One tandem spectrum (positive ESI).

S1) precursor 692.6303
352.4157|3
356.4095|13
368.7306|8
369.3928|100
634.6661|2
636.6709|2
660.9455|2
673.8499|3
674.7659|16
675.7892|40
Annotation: Composition C47H82NO2+; not identified further. This scan alone may not settle the call. Much of the strong signal is not assigned to this ion. tR 4376 s.

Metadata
Organism: Homo sapiens
MS platform: LTQ Orbitrap Velos
Study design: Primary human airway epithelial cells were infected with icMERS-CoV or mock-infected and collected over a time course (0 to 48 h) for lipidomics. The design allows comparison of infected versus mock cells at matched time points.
Time: 48 h
Material: primary human airway epithelial cells
Extract: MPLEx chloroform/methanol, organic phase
Treatment: mock infection
Method: lipidomics, positive mode, LTQ Orbitrap Velos, HSS T3 column
Data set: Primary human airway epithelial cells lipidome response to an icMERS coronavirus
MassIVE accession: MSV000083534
